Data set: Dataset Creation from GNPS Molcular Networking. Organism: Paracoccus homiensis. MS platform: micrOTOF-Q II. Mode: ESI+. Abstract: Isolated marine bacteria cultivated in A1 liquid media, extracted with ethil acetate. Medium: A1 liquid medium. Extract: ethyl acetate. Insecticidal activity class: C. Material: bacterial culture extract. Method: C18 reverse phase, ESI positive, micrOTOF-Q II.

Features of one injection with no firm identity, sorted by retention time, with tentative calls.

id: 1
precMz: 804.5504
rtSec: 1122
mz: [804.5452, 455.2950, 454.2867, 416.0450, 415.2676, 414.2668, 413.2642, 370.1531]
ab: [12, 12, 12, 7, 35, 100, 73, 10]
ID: Tentative composition C48H76NaO8+. What was isolated is the M+1 isotope of that ion.

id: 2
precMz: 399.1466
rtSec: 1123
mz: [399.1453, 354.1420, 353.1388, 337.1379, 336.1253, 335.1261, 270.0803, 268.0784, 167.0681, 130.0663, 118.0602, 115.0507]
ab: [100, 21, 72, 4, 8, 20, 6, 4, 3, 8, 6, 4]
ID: Neutral losses: CH2O2 to 353.1388, CH2O2 + H2O to 335.1261.

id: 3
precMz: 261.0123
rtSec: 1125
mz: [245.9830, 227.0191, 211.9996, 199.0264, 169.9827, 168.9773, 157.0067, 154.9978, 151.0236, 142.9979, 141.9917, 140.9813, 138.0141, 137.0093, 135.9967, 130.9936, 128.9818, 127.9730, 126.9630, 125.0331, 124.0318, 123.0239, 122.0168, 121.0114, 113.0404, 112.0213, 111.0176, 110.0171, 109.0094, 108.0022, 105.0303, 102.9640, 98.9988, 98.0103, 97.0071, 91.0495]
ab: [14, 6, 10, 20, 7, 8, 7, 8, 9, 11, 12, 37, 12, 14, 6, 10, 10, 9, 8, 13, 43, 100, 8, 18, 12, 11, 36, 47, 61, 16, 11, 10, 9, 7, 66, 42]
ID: Fragments with one fitting formula: 142.9979 C5H3O5+, 111.0176 C4H3N2O2+.

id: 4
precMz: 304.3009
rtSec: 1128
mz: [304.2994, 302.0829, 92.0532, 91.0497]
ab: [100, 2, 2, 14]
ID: The ion is C21H38N+.

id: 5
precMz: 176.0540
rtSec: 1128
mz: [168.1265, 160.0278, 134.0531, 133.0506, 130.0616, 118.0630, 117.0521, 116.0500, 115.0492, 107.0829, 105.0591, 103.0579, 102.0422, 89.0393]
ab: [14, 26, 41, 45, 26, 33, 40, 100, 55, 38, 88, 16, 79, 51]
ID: Fragments with one fitting formula: 116.0500 C8H6N+, 115.0492 C4H7N2O2+.

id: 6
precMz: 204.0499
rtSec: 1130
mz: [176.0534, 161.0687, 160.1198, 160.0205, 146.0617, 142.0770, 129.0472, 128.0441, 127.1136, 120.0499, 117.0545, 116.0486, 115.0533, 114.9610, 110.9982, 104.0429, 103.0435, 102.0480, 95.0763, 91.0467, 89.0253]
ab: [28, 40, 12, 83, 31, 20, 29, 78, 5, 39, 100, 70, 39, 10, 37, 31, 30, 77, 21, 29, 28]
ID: Neutral losses: CO to 176.0534. Fragments with one fitting formula: 117.0545 C5H9O3+.

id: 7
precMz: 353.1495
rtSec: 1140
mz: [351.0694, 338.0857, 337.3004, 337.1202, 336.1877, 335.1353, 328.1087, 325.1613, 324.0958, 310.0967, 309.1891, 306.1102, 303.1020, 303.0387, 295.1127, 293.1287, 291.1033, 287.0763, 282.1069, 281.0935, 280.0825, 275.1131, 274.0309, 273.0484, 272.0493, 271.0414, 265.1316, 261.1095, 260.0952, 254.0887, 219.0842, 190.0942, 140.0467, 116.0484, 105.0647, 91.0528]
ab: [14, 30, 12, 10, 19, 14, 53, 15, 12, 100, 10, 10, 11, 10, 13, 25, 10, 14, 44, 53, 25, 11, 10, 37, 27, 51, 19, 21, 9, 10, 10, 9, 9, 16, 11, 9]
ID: Neutral losses: H2O to 335.1353. Fragments with one fitting formula: 116.0484 C8H6N+, 105.0647 C3H9N2O2+.

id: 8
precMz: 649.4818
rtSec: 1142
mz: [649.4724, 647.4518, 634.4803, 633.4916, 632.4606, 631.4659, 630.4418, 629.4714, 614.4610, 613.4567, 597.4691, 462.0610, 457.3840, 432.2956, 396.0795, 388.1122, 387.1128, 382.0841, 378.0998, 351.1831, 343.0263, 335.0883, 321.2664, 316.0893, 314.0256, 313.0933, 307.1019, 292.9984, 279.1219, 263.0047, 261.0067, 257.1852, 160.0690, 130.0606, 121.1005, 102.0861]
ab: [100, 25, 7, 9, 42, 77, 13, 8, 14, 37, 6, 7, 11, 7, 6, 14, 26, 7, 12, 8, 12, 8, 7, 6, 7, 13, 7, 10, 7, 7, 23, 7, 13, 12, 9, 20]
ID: Neutral losses: H2O to 631.4659, HF to 629.4714, 2 H2O to 613.4567. Fragments with one fitting formula: 121.1005 C9H13+.

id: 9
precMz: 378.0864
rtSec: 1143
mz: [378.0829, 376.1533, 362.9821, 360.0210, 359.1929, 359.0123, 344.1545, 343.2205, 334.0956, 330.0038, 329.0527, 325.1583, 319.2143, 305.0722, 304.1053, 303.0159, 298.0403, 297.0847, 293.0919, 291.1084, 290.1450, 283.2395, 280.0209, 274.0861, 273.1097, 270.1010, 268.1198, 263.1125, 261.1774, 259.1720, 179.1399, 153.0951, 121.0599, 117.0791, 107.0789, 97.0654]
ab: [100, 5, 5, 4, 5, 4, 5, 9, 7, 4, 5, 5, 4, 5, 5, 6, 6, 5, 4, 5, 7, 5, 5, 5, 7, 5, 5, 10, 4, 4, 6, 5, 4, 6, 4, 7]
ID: The ion is C21H13N3NaO3+. Another ion of the same compound would help confirm this.

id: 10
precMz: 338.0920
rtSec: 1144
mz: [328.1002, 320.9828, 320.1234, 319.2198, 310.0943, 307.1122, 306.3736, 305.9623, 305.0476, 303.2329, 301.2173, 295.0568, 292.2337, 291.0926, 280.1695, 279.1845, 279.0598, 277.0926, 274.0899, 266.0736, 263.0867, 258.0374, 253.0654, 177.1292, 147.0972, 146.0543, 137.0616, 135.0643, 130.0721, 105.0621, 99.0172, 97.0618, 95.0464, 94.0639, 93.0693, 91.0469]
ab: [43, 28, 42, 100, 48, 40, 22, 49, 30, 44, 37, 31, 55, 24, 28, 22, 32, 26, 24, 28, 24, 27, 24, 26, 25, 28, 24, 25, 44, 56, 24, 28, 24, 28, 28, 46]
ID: Tentative composition C21H12N3O2+. Another ion of the same compound would help confirm this. Much of the strong signal is not assigned to this ion.

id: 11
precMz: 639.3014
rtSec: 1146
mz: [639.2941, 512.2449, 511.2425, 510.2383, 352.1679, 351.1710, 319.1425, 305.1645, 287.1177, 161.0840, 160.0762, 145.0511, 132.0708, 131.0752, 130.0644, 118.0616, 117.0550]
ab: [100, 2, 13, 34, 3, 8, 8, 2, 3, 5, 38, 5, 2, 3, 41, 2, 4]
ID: Fragments with one fitting formula: 130.0644 C9H8N+, 117.0550 C5H9O3+.

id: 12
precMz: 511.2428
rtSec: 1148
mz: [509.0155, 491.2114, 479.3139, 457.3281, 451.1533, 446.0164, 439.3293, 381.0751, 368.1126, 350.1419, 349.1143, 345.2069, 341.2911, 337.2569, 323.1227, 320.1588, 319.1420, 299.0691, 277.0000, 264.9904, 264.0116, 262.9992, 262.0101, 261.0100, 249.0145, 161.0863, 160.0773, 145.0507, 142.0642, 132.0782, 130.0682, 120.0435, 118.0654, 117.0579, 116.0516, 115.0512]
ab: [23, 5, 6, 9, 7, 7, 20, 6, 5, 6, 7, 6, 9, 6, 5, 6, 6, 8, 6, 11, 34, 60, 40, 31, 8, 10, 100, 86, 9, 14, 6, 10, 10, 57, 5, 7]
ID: Fragments with one fitting formula: 142.0642 C10H8N+, 118.0654 C8H8N+.

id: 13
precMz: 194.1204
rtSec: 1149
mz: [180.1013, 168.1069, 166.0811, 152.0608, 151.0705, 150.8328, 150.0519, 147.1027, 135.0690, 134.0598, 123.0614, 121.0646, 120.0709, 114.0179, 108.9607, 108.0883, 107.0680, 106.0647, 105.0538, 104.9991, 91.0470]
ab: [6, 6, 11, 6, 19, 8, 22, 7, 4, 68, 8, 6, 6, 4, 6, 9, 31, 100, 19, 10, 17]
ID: No confident match or formula.

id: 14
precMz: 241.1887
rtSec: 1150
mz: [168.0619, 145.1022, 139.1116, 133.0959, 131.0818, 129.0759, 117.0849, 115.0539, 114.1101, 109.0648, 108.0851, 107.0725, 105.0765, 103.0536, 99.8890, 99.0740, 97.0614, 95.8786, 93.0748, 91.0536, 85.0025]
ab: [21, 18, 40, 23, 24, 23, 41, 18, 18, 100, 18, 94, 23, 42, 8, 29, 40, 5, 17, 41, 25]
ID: Fragments with one fitting formula: 133.0959 C5H13N2O2+.

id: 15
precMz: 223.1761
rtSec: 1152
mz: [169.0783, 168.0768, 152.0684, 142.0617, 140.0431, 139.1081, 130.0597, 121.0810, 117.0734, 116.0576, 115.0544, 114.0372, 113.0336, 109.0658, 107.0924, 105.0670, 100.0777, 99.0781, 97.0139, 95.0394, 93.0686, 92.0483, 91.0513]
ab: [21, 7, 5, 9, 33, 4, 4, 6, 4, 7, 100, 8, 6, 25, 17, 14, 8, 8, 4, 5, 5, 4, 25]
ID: No annotation.
